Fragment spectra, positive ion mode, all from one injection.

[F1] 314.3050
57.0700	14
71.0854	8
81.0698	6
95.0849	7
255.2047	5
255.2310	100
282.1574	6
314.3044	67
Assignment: Tentatively trimethyl(2-tetradecanoyloxyethyl)azanium, CCCCCCCCCCCCCC(=O)OCC[N+](C)(C)C or a related isomer (C19H40NO2, [M]+). Confidence 0.54. RT = 7.0 min.
Candidates for C19H40NO2 [M]+, with the chance of each: 54% trimethyl(2-tetradecanoyloxyethyl)azanium, CCCCCCCCCCCCCC(=O)OCC[N+](C)(C)C; 46% not listed
Annotated peaks: 57.0700 C4H9+; 71.0854 C5H11+; 81.0698 C6H9+; 95.0849 C7H11+; 255.2310 C16H31O2+; 314.3044 C19H40NO2+ (precursor)

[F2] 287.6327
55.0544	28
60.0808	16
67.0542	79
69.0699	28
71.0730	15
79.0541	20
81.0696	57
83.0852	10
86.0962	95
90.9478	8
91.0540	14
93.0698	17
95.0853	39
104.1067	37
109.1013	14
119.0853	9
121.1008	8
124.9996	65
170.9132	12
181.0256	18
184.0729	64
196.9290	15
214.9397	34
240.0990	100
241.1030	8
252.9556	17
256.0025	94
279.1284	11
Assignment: Low-mass fragments fit 86.0962 C5H12N+, 83.0852 C6H11+, 81.0696 C6H9+, 79.0541 C6H7+, 69.0699 C5H9+, 67.0542 C5H7+, 60.0808 C3H10N+, 55.0544 C4H7+. RT = 7.2 min

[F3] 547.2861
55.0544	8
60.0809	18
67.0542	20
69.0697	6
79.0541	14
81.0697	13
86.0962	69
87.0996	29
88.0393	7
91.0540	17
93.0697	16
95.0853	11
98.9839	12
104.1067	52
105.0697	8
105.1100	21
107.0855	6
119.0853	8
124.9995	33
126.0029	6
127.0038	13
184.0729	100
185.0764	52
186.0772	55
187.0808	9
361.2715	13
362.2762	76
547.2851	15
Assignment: Low-mass fragments fit 119.0853 C9H11+, 107.0855 C8H11+, 105.0697 C8H9+, 104.1067 C5H14NO+, 95.0853 C7H11+, 93.0697 C7H9+, 91.0540 C7H7+, 88.0393 C3H6NO2+, 86.0962 C5H12N+, 81.0697 C6H9+, 79.0541 C6H7+, 69.0697 C5H9+, 67.0542 C5H7+, 60.0809 C3H10N+, 55.0544 C4H7+. RT = 7.3 min

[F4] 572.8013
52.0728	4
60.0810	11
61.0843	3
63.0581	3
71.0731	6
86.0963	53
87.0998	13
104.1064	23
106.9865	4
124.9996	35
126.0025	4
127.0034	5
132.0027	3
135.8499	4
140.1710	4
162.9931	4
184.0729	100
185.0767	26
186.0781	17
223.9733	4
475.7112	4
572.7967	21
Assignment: Low-mass fragments fit 104.1064 C5H14NO+, 86.0963 C5H12N+, 60.0810 C3H10N+. RT = 7.3 min

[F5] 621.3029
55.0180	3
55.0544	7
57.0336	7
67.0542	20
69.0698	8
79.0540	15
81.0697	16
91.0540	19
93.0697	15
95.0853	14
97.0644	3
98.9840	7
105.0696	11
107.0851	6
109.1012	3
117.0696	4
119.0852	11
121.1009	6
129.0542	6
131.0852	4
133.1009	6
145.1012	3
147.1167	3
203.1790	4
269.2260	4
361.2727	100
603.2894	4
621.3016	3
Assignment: A weak lead: LPI 20:4, C29H49O12P, [M+H]+. Confidence 0.55. RT = 7.4 min.
Annotated peaks: 55.0544 C4H7+; 57.0336 C3H5O+; 67.0542 C5H7+; 69.0698 C5H9+; 79.0540 C6H7+; 81.0697 C6H9+; 91.0540 C7H7+; 93.0697 C7H9+; 95.0853 C7H11+; 98.9840 H4O4P+; 105.0696 C8H9+; 107.0851 C8H11+; 117.0696 C9H9+; 119.0852 C9H11+; 121.1009 C9H13+; 129.0542 C6H9O3+; 131.0852 C10H11+; 133.1009 C10H13+; 269.2260 C20H29+; 361.2727 C23H37O3+; 621.3016 C29H50O12P+ (precursor)

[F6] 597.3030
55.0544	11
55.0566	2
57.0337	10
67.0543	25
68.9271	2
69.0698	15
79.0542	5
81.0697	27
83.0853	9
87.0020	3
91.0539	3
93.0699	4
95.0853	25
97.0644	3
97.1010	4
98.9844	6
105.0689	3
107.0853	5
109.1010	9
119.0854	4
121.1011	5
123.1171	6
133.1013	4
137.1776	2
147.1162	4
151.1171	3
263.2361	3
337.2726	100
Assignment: A weak lead: LPI 18:2, C27H49O12P, [M+H]+. Confidence 0.64. RT = 7.4 min.
Annotated peaks: 55.0544 C4H7+; 57.0337 C3H5O+; 67.0543 C5H7+; 69.0698 C5H9+; 79.0542 C6H7+; 81.0697 C6H9+; 83.0853 C6H11+; 95.0853 C7H11+; 98.9844 H4O4P+; 107.0853 C8H11+; 109.1010 C8H13+; 121.1011 C9H13+; 123.1171 C9H15+; 147.1162 C11H15+; 337.2726 C21H37O3+

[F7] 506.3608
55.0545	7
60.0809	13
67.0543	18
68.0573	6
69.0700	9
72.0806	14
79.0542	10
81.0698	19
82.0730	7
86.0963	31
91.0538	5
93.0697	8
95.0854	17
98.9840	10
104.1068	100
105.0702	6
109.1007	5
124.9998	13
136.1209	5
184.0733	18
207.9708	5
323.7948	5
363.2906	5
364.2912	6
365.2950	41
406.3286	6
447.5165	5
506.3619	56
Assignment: C26H53NO6P+; most likely C26H52NO6P as [M+H]+. No structure assigned. Confidence 0.80. RT = 7.5 min.
Annotated peaks: 55.0545 C4H7+; 60.0809 C3H10N+; 67.0543 C5H7+; 69.0700 C5H9+; 72.0806 C4H10N+; 79.0542 C6H7+; 81.0698 C6H9+; 86.0963 C5H12N+; 91.0538 C7H7+; 93.0697 C7H9+; 95.0854 C7H11+; 98.9840 H4O4P+; 104.1068 C5H14NO+; 105.0702 C8H9+; 109.1007 C8H13+; 124.9998 C2H6O4P+; 184.0733 C5H15NO4P+; 506.3619 C26H53NO6P+ (precursor)

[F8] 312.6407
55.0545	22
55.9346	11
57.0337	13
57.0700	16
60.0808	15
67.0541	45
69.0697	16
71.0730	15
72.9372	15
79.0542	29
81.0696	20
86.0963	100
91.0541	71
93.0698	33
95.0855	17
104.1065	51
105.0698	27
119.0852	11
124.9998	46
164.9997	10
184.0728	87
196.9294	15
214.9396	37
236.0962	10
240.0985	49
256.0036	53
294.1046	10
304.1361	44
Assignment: Low-mass fragments fit 105.0698 C8H9+, 104.1065 C5H14NO+, 95.0855 C7H11+, 93.0698 C7H9+, 91.0541 C7H7+, 86.0963 C5H12N+, 81.0696 C6H9+, 79.0542 C6H7+, 69.0697 C5H9+, 67.0541 C5H7+, 60.0808 C3H10N+, 57.0700 C4H9+, 57.0337 C3H5O+, 55.0545 C4H7+. RT = 7.5 min

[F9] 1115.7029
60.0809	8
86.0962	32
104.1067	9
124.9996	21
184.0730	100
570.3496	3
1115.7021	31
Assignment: Low-mass fragments fit 104.1067 C5H14NO+, 86.0962 C5H12N+, 60.0809 C3H10N+. RT = 7.5 min

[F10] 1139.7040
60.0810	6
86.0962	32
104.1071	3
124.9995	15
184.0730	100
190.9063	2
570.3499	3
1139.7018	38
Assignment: Tentative composition C60H105N2O14P2+. Confidence 0.59. RT = 7.5 min.
Annotated peaks: 60.0810 C3H10N+; 86.0962 C5H12N+; 124.9995 C2H6O4P+; 184.0730 C5H15NO4P+; 1139.7018 C60H105N2O14P2+ (precursor)

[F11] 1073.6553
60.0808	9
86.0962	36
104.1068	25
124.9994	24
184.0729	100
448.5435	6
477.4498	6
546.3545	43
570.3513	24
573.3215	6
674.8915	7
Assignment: Low-mass fragments fit 104.1068 C5H14NO+, 86.0962 C5H12N+, 60.0808 C3H10N+. RT = 7.5 min

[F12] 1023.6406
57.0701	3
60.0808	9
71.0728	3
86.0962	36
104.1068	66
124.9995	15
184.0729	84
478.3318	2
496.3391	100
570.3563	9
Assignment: Low-mass fragments fit 104.1068 C5H14NO+, 86.0962 C5H12N+, 60.0808 C3H10N+. RT = 7.5 min

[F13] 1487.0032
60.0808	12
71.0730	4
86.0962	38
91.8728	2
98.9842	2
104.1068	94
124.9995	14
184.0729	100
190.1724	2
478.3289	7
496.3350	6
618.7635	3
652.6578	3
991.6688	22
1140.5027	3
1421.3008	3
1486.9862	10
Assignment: Low-mass fragments fit 104.1068 C5H14NO+, 86.0962 C5H12N+, 60.0808 C3H10N+. RT = 7.6 min

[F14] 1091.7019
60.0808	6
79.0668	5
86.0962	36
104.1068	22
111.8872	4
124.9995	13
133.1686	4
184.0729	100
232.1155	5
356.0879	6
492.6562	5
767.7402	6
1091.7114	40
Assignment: Probably LPC 20:3, C28H52NO7P, as [2M+H]+. This ion alone may not settle the call. Confidence 0.72. RT = 7.6 min.
Annotated peaks: 60.0808 C3H10N+; 86.0962 C5H12N+; 104.1068 C5H14NO+; 124.9995 C2H6O4P+; 184.0729 C5H15NO4P+; 356.0879 C15H19NO7P+; 1091.7114 C56H105N2O14P2+ (precursor)

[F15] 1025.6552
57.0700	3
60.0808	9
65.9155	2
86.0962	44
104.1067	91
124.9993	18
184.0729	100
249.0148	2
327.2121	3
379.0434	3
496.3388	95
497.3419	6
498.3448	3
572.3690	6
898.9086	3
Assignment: Low-mass fragments fit 104.1067 C5H14NO+, 86.0962 C5H12N+, 60.0808 C3H10N+. RT = 7.7 min

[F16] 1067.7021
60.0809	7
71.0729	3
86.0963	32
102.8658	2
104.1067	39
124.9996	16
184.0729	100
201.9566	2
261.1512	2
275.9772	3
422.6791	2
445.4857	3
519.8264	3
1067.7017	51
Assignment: Low-mass fragments fit 104.1067 C5H14NO+, 86.0963 C5H12N+, 60.0809 C3H10N+. RT = 7.7 min

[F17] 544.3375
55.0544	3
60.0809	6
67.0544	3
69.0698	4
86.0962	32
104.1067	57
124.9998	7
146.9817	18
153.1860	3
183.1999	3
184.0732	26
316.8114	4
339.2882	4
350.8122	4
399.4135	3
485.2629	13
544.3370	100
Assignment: C26H52NNaO7P+; most likely C26H52NO7P as [M+Na]+. No structure assigned. Confidence 0.80. RT = 7.7 min.
Annotated peaks: 55.0544 C4H7+; 60.0809 C3H10N+; 67.0544 C5H7+; 69.0698 C5H9+; 86.0962 C5H12N+; 104.1067 C5H14NO+; 146.9817 C2H5NaO4P+; 339.2882 C21H39O3+; 485.2629 C23H43NaO7P+; 544.3370 C26H52NNaO7P+ (precursor)

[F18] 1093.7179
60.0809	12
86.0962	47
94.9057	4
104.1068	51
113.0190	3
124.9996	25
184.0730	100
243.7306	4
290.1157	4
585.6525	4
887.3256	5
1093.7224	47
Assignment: Low-mass fragments fit 104.1068 C5H14NO+, 86.0962 C5H12N+, 60.0809 C3H10N+. RT = 7.8 min

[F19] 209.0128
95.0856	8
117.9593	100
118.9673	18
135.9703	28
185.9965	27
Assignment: Reads as inorganic or metal-containing ion. Confidence 0.80. RT = 7.8 min

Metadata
Sample origin: Mus musculus
Instrument: Q Exactive
Study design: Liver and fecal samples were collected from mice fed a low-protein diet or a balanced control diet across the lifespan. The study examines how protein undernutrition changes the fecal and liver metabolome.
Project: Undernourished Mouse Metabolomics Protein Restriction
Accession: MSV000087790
